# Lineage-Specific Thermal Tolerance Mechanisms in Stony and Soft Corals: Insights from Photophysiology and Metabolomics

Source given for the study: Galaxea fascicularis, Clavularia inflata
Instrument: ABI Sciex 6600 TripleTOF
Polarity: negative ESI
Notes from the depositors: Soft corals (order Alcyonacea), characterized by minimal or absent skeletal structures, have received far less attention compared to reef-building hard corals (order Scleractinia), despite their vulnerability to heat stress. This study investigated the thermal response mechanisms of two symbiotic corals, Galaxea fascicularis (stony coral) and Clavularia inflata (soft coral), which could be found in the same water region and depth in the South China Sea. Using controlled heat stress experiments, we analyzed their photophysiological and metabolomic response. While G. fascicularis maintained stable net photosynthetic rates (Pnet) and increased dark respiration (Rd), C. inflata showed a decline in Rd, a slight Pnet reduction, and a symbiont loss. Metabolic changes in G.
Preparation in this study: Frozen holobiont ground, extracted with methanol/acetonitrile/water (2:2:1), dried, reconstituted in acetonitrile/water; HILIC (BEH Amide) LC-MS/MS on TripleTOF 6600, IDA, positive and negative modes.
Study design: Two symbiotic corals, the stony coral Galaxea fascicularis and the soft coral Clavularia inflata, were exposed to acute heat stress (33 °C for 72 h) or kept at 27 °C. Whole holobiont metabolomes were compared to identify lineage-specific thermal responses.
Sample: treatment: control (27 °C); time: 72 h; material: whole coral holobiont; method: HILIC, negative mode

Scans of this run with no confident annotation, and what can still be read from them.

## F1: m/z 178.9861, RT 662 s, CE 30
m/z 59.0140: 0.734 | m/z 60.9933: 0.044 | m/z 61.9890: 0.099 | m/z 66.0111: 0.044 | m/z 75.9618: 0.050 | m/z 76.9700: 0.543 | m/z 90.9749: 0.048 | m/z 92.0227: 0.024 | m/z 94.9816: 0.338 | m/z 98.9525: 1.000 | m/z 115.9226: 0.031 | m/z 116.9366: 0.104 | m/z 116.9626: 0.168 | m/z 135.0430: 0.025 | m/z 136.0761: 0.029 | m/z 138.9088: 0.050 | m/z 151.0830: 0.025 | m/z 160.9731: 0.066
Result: Reads as inorganic or metal-containing ion. The spectrum may be mixed.

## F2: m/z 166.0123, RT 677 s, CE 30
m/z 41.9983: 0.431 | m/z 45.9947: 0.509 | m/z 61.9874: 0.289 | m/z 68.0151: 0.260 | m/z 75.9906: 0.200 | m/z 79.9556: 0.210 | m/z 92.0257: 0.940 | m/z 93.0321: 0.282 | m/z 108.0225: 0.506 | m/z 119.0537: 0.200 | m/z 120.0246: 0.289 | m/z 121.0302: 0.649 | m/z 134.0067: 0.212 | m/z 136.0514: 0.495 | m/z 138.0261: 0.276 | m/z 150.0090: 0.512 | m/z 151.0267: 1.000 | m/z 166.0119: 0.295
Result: By mass alone: 68.0151 C3H2NO-. No formula scored well. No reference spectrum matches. The spectrum may be mixed.

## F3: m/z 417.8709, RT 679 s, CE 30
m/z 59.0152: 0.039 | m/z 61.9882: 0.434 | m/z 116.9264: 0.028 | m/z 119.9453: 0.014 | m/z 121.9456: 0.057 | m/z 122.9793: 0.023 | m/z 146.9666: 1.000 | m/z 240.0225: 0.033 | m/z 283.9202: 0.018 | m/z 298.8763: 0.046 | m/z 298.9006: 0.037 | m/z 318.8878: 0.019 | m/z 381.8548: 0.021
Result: Reads as inorganic or metal-containing ion.

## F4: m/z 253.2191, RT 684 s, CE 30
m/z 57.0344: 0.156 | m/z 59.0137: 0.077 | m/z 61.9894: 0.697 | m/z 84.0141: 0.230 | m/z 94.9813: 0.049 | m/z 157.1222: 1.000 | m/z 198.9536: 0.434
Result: By mass alone: 59.0137 C2H3O2-. No formula scored well. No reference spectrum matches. The spectrum may be mixed.

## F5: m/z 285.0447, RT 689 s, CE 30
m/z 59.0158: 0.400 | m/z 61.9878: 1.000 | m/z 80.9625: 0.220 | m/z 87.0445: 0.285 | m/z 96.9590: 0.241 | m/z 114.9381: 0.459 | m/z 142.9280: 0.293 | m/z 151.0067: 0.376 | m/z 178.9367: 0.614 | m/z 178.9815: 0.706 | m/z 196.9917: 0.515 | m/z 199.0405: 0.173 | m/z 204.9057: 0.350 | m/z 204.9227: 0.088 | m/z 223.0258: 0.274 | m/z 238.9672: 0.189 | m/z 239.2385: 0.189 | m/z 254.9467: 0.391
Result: Reads as inorganic or metal-containing ion. The spectrum may be mixed.

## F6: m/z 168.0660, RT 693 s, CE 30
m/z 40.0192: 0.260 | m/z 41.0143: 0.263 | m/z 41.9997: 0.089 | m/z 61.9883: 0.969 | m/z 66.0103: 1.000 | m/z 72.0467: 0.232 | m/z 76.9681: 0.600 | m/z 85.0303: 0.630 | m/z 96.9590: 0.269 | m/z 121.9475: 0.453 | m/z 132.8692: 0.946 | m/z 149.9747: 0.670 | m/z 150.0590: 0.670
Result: By mass alone: 85.0303 C4H5O2-, 40.0192 C2H2N-. No formula scored well. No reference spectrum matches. The spectrum may be mixed.

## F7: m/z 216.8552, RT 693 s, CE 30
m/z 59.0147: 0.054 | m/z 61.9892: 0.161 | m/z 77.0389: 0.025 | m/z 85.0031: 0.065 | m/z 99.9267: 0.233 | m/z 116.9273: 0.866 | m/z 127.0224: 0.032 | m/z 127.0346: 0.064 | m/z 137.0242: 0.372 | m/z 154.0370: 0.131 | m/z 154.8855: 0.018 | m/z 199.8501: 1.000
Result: Reads as inorganic or metal-containing ion.

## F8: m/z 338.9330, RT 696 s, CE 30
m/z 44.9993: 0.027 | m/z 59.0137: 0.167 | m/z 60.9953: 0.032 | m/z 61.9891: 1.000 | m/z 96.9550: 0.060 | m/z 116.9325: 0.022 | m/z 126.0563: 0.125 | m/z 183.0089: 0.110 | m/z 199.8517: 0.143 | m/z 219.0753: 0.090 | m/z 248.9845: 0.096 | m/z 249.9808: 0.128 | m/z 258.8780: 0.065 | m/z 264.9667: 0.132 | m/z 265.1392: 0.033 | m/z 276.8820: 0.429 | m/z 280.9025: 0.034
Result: By mass alone: 126.0563 C6H8NO2-, 59.0137 C2H3O2-. No formula scored well. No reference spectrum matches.

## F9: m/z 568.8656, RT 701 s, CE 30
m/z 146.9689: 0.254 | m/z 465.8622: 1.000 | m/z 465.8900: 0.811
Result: Reads as inorganic or metal-containing ion.

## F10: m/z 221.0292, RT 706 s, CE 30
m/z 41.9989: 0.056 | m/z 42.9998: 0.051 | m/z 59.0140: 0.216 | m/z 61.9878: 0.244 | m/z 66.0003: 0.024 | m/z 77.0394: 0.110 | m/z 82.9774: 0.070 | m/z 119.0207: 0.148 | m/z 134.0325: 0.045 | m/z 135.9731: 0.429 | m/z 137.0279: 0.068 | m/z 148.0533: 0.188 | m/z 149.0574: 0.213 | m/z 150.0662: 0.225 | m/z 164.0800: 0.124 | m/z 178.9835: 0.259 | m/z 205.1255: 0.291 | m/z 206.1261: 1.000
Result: Best ion formula, uncertain: C7H9O8-. This spectrum alone may not be enough to confirm it. Some main peaks are unassigned, so the spectrum may be mixed. The spectrum may be mixed.

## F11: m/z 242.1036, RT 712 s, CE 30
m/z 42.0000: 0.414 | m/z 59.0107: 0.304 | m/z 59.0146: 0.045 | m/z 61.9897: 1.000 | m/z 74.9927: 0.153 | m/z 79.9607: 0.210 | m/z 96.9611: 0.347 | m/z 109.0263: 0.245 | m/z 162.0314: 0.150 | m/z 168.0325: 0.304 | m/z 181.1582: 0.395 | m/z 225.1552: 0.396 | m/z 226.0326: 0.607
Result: Best ion formula, uncertain: C11H16NO5-. Some main peaks are unassigned, so the spectrum may be mixed.

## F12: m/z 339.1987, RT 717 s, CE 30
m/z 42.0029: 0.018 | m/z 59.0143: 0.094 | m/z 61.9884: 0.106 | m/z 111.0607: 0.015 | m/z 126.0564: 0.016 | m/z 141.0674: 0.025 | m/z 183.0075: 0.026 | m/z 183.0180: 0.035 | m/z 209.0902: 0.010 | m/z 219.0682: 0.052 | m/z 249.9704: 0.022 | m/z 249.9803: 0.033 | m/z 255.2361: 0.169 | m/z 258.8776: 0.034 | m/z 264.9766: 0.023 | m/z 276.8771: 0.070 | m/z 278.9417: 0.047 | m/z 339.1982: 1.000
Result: By mass alone: 126.0564 C6H8NO2-, 59.0143 C2H3O2-. No formula scored well. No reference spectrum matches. The spectrum may be mixed.

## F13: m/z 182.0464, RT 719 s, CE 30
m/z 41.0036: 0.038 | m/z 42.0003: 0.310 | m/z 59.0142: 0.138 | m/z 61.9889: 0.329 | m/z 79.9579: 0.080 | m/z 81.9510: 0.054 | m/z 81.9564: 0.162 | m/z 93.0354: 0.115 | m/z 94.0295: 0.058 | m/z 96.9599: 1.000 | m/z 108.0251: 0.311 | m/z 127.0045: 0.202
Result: By mass alone: 127.0045 C5H3O4-, 93.0354 C6H5O-, 59.0142 C2H3O2-. No formula scored well. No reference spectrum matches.
